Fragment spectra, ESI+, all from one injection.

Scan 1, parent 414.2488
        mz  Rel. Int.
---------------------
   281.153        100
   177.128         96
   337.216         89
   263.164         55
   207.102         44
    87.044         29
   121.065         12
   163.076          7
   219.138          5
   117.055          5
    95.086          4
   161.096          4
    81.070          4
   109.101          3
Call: Ion C21H36NO7+, likely [M+NH4]+ of C21H32O7; structure open. Class: Benzene and substituted derivatives. Estimated probability 0.82. Eluted at 9.8 min.
Fragment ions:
  281.153: C19H21O2+
  263.164: C16H23O3+
  219.138: C14H19O2+
  207.102: C12H15O3+
  177.128: C12H17O+
  163.076: C10H11O2+
  121.065: C8H9O+
  117.055: C5H9O3+
  95.086: C7H11+
  87.044: C4H7O2+

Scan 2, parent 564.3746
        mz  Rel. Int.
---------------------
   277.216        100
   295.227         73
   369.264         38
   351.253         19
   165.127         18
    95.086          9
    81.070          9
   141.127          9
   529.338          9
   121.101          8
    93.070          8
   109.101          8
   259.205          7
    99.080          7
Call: Ion C28H54NO10+, likely [M+NH4]+ of C28H50O10; structure open. Estimated probability 0.87. Eluted at 9.7 min.
Fragment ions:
  529.338: C28H49O9+ (loss of H2O + NH3)
  369.264: C21H37O5+
  295.227: C18H31O3+
  277.216: C18H29O2+
  259.205: C18H27O+
  165.127: C11H17O+
  141.127: C9H17O+
  121.101: C9H13+
  109.101: C8H13+
  99.080: C6H11O+
  95.086: C7H11+
  93.070: C7H9+
  81.070: C6H9+

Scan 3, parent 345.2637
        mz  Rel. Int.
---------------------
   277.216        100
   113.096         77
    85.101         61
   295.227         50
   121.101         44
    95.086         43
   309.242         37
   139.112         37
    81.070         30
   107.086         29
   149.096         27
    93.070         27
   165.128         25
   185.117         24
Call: Tentatively the lipid FA 18:1;O3 methyl ester (C19H36O5, [M+H]+). Estimated probability 0.54. Eluted at 9.6 min.
Fragment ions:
  309.242: C19H33O3+ (loss of 2 H2O)
  295.227: C18H31O3+ (loss of CH6O2)
  277.216: C18H29O2+ (loss of CH8O3)
  185.117: C10H17O3+
  165.128: C11H17O+
  149.096: C10H13O+
  139.112: C9H15O+
  121.101: C9H13+
  113.096: C7H13O+
  107.086: C8H11+
  95.086: C7H11+
  93.070: C7H9+
  85.101: C6H13+
  81.070: C6H9+

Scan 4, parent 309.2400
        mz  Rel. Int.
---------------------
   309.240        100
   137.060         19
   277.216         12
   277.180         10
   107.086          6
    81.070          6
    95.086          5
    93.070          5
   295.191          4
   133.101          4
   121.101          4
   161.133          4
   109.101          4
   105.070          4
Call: Low-mass fragments fit 109.101 C8H13+, 107.086 C8H11+, 105.070 C8H9+, 95.086 C7H11+, 93.070 C7H9+, 81.070 C6H9+. No formula scored well. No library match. Eluted at 9.6 min.

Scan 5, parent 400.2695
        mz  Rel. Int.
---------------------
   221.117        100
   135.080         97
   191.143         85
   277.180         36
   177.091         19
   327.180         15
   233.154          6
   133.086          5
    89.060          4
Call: Ion C21H38NO6+, likely [M+NH4]+ of C21H34O6; structure open. Estimated probability 0.97. Eluted at 9.8 min.
Possible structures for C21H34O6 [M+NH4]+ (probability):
  0.10 Cc1c(CCC(=O)OCCOCCOCCO)cc(C(C)(C)C)c(O)c1C (in silico)
  0.90 none of these
Fragment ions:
  327.180: C17H27O6+ (loss of C4H11N)
  191.143: C13H19O+
  177.091: C11H13O2+
  135.080: C9H11O+

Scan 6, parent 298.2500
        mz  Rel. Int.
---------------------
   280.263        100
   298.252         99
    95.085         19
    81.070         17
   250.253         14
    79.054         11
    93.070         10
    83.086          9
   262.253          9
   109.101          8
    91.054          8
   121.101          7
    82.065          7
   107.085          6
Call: Low-mass fragments fit 121.101 C9H13+, 109.101 C8H13+, 107.085 C8H11+, 95.085 C7H11+, 93.070 C7H9+, 91.054 C7H7+, 83.086 C6H11+, 82.065 C5H8N+, 81.070 C6H9+, 79.054 C6H7+. No formula scored well. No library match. Eluted at 9.6 min.

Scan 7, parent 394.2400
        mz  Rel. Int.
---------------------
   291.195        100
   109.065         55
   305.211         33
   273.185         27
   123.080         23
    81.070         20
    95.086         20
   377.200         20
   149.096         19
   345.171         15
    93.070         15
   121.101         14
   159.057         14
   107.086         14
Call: Low-mass fragments fit 149.096 C10H13O+, 123.080 C8H11O+, 121.101 C9H13+, 109.065 C7H9O+, 107.086 C8H11+, 95.086 C7H11+, 93.070 C7H9+, 81.070 C6H9+. Tentative formulas, best first: C22H36NO3S+ (score 0.11, explains 87%). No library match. Eluted at 9.7 min.

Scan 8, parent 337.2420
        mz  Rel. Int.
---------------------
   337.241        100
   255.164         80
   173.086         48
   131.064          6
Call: Ion formula probably C18H33N4S+. Estimated probability 0.54. Eluted at 9.6 min.
Fragment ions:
  337.241: C18H33N4S+ (precursor)
  255.164: C12H23N4S+ (loss of C6H10)
  173.086: C6H13N4S+
  131.064: C5H11N2S+

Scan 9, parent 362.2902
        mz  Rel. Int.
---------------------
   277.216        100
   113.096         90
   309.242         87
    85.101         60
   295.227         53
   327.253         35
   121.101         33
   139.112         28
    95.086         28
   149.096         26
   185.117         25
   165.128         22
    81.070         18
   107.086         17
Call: Tentatively the lipid FA 18:1;O3 methyl ester (C19H36O5, [M+NH4]+). Estimated probability 0.56. Eluted at 9.6 min.
Fragment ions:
  327.253: C19H35O4+ (loss of H2O + NH3)
  309.242: C19H33O3+ (loss of 2 H2O + NH3)
  295.227: C18H31O3+ (loss of CH9NO2)
  277.216: C18H29O2+ (loss of CH11NO3)
  185.117: C10H17O3+
  165.128: C11H17O+
  149.096: C10H13O+
  139.112: C9H15O+
  121.101: C9H13+
  113.096: C7H13O+
  107.086: C8H11+
  95.086: C7H11+
  85.101: C6H13+
  81.070: C6H9+

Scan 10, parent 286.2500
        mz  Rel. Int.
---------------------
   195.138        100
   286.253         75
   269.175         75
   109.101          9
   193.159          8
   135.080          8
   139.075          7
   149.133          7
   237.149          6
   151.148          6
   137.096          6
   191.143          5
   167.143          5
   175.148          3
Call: Low-mass fragments fit 151.148 C11H19+, 149.133 C11H17+, 109.101 C8H13+. No formula scored well. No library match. Eluted at 9.8 min.

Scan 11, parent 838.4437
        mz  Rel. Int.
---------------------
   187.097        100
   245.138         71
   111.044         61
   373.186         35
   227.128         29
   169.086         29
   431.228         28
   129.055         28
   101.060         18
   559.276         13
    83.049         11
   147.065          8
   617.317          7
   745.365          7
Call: Ion C39H68NO18+, likely [M+NH4]+ of C39H64O18; structure open. Estimated probability 0.82. Eluted at 9.8 min.
Fragment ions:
  745.365: C36H57O16+ (loss of C3H11NO2)
  617.317: C30H49O13+
  559.276: C27H43O12+
  431.228: C21H35O9+
  373.186: C18H29O8+
  245.138: C12H21O5+
  227.128: C12H19O4+
  187.097: C9H15O4+
  169.086: C9H13O3+
  147.065: C6H11O4+
  129.055: C6H9O3+
  111.044: C6H7O2+
  101.060: C5H9O2+
  83.049: C5H7O+

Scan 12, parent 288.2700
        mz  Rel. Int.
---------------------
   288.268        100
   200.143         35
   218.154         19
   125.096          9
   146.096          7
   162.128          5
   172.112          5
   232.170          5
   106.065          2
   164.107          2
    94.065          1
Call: Low-mass fragments fit 162.128 C11H16N+, 146.096 C10H12N+, 106.065 C7H8N+. No formula scored well. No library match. Eluted at 9.8 min.

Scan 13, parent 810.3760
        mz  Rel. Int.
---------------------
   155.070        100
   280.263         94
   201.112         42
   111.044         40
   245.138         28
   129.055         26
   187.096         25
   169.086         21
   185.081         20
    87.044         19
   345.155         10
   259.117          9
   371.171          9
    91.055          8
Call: The ion is C36H60NO19+. This scan alone may not settle the call. Estimated probability 0.94. Eluted at 9.7 min.
Fragment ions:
  371.171: C18H27O8+
  345.155: C16H25O8+
  280.263: C18H34NO+
  259.117: C12H19O6+
  245.138: C12H21O5+
  201.112: C10H17O4+
  187.096: C9H15O4+
  185.081: C9H13O4+
  169.086: C9H13O3+
  155.070: C8H11O3+
  129.055: C6H9O3+
  111.044: C6H7O2+
  91.055: C7H7+
  87.044: C4H7O2+

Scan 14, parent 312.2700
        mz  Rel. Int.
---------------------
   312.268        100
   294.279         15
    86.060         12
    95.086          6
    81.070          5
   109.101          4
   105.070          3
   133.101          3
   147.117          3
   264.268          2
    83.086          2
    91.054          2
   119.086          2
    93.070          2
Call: Low-mass fragments fit 147.117 C11H15+, 133.101 C10H13+, 119.086 C9H11+, 109.101 C8H13+, 105.070 C8H9+, 95.086 C7H11+, 93.070 C7H9+, 91.054 C7H7+, 86.060 C4H8NO+, 83.086 C6H11+, 81.070 C6H9+. No formula scored well. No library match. Eluted at 9.8 min.

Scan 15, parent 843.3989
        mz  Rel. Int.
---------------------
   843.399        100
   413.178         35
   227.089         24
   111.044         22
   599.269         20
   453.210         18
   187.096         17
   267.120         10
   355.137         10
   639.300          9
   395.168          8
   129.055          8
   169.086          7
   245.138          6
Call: Ion formula probably C39H64NaO18+. Estimated probability 0.64. Eluted at 9.8 min.
Fragment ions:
  843.399: C39H64NaO18+ (precursor)
  453.210: C21H34NaO9+
  413.178: C18H30NaO9+
  395.168: C18H28NaO8+
  355.137: C15H24NaO8+
  267.120: C12H20NaO5+
  245.138: C12H21O5+
  227.089: C9H16NaO5+
  187.096: C9H15O4+
  169.086: C9H13O3+
  129.055: C6H9O3+
  111.044: C6H7O2+

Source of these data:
Source given for the study: environmental samples
MS platform: Q Exactive
Sample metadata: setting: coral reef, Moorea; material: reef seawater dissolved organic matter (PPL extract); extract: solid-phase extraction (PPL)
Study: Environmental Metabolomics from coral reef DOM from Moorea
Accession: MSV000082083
